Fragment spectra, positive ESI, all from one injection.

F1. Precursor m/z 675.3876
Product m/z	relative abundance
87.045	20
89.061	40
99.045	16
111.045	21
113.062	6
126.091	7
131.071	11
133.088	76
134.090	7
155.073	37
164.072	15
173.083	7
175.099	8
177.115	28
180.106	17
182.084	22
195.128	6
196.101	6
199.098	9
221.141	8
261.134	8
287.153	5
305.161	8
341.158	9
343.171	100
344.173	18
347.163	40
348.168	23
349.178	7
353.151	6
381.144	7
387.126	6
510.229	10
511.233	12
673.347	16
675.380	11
Ion formula probably C30H59O16+. Another ion of the same compound would help confirm this. Some main peaks are unassigned, so the spectrum may be mixed. Eluted at 4.0 min.

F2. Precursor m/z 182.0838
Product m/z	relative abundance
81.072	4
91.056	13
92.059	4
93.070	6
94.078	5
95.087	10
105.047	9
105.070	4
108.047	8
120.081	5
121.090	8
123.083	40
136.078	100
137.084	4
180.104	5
Mass differences fit CH2O2 to 136.078. Small ions: 95.087 C7H11+. Eluted at 4.0 min.

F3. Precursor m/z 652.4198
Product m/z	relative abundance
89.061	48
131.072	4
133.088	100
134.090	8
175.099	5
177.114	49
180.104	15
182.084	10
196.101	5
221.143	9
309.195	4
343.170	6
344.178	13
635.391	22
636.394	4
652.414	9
Ion formula probably C32H62NO12+. The call may need more than this one scan. (p = 0.73). Eluted at 4.0 min.
Peak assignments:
- 343.170 = C24H23O2+
- 180.104 = C10H14NO2+

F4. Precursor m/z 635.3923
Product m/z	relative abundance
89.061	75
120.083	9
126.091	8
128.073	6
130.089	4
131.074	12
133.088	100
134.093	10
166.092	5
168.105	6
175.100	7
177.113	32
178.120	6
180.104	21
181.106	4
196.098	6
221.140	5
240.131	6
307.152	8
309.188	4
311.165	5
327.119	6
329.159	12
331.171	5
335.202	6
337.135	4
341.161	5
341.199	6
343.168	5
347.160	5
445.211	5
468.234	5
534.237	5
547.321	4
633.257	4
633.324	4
[M+H]+ of C28H58O15, probably HO-PEG14-OH, OCCOCCOCCOCCOCCOCCOCCOCCOCCOCCOCCOCCOCCOCCO. A better scan would help confirm this. (p = 0.73). Eluted at 4.0 min.
Peak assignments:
- 343.168 = C24H23O2+
- 341.199 = C18H29O6+
- 341.161 = C17H25O7+
- 335.202 = C23H27O2+
- 331.171 = C23H23O2+
- 329.159 = C16H25O7+
- 311.165 = C20H23O3+
- 307.152 = C17H23O5+
- 221.140 = C10H21O5+
- 177.113 = C8H17O4+
- 133.088 = C6H13O3+
- 89.061 = C4H9O2+
Possible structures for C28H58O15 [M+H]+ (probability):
- HO-PEG14-OH, OCCOCCOCCOCCOCCOCCOCCOCCOCCOCCOCCOCCOCCOCCO, p=73%
- other, p=27%

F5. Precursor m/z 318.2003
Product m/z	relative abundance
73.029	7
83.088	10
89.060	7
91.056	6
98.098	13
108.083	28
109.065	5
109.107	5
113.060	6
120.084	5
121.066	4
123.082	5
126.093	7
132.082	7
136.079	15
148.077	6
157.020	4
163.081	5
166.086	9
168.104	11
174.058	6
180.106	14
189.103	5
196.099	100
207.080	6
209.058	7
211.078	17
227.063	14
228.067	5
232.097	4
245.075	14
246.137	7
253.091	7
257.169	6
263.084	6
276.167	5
Small ions: 98.098 C6H12N+, 89.060 C4H9O2+, 73.029 C3H5O2+. Eluted at 4.0 min.

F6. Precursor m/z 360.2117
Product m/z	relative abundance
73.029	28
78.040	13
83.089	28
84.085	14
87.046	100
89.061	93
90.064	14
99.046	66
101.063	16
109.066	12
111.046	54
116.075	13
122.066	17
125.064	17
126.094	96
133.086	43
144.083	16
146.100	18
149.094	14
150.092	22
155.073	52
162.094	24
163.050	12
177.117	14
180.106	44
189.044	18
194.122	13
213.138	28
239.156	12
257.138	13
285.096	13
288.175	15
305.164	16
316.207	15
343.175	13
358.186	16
Small ions: 99.046 C5H7O2+, 89.061 C4H9O2+, 73.029 C3H5O2+. Eluted at 4.0 min.

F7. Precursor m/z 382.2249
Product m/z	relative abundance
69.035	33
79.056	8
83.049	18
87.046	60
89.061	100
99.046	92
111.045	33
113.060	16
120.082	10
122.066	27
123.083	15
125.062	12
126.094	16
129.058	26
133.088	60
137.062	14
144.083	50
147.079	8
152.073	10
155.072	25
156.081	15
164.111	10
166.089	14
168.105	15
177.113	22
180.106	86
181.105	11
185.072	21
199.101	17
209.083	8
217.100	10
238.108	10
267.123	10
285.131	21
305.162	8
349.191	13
Ion formula probably C20H32NO6+. A better scan would help confirm this. (p = 0.78). Eluted at 4.1 min.
Peak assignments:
- 285.131 = C14H21O6+ (loss of C6H11N)
- 267.123 = C14H19O5+
- 238.108 = C12H16NO4+
- 177.113 = C8H17O4+
- 156.081 = C11H10N+
- 147.079 = C10H11O+
- 120.082 = C8H10N+
- 113.060 = C6H9O2+
- 111.045 = C6H7O2+
- 89.061 = C4H9O2+
- 87.046 = C4H7O2+
- 83.049 = C5H7O+
- 79.056 = C6H7+
- 69.035 = C4H5O+
Possible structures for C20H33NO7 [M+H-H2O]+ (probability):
- candoxatrilat, COCCOCC(CC1(C(=O)NC2CCC(C(=O)O)CC2)CCCC1)C(=O)O, p=11%
- other, p=89%

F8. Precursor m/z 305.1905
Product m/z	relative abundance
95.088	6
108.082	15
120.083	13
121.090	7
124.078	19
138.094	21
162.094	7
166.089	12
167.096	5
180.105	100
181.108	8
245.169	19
Mass differences fit C2H4O2 to 245.169. Small ions: 108.082 C7H10N+. Eluted at 4.1 min.

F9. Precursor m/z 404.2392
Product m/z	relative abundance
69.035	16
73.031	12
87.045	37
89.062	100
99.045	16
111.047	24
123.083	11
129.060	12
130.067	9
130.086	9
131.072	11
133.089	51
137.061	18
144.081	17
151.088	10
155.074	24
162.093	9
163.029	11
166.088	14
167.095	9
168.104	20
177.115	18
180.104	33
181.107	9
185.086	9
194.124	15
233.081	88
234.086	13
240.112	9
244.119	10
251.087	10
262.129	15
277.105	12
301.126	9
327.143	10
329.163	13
Small ions: 99.045 C5H7O2+, 87.045 C4H7O2+, 69.035 C4H5O+. Eluted at 4.2 min.

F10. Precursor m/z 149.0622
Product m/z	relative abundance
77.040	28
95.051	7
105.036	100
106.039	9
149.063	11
Tentative formulas, best first: C6H13O2S+ 0.09. Eluted at 4.2 min.

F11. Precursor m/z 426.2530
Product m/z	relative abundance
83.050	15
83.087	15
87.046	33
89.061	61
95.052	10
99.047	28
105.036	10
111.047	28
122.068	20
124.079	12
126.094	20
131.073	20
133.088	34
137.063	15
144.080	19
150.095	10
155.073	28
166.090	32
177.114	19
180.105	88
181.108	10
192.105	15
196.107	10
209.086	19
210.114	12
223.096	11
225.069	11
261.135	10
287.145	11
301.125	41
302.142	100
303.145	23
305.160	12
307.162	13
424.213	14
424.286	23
Ion formula probably C22H36NO7+. A better scan would help confirm this. Some main peaks are unassigned, so the spectrum may be mixed. Eluted at 4.2 min.

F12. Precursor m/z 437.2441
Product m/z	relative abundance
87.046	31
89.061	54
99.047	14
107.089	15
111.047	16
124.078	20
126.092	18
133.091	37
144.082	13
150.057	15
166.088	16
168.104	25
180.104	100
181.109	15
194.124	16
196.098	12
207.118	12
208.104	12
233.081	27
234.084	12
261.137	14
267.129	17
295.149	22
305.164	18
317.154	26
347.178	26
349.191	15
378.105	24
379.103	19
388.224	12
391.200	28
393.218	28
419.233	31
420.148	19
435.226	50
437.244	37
Mass differences fit H2O to 419.233, C2H6O to 391.200. Small ions: 89.061 C4H9O2+. Eluted at 4.2 min.

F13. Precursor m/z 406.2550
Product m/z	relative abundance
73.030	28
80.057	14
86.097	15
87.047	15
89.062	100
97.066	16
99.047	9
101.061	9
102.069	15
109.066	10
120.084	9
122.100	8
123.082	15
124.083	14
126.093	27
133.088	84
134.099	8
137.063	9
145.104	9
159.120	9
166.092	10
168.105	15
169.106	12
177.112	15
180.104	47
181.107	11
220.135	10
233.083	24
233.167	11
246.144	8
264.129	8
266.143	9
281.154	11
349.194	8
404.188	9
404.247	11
Small ions: 101.061 C5H9O2+, 97.066 C6H9O+, 86.097 C5H12N+, 73.030 C3H5O2+. Eluted at 4.2 min.

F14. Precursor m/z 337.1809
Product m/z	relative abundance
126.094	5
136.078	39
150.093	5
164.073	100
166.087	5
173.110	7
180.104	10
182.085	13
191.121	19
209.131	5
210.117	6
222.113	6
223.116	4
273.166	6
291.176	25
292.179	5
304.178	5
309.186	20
Mass differences fit CO to 309.186, CH2O2 to 291.176, C6H10O4 to 191.121. Eluted at 4.2 min.

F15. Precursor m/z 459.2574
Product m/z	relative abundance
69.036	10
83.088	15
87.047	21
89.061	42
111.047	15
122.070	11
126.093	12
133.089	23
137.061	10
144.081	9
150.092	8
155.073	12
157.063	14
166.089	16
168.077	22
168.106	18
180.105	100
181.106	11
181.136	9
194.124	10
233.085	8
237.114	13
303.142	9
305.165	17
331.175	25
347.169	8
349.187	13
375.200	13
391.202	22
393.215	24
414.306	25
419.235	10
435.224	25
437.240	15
Small ions: 144.081 C10H10N+, 126.093 C7H12NO+, 89.061 C4H9O2+. Eluted at 4.3 min.

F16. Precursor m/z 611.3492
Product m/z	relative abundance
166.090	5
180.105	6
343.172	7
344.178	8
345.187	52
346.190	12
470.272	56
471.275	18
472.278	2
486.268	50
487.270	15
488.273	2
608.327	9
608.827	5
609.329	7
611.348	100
Ion formula probably C33H47N4O7+. The call may need more than this one scan. (p = 0.57). Eluted at 4.3 min.
Peak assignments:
- 611.348 = C33H47N4O7+ (precursor)
- 486.268 = C31H36NO4+
- 470.272 = C31H36NO3+
- 345.187 = C24H25O2+

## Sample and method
Sample origin: Homo sapiens
MS platform: maXis
Preparation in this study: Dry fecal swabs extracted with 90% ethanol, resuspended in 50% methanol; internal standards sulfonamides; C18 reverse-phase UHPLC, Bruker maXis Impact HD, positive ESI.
This injection: method: C18 RP-UHPLC, positive ESI, Bruker maXis Impact HD; extract: 90% ethanol, resuspended in 50% methanol; material: feces (swab extract)
Project: feeding study
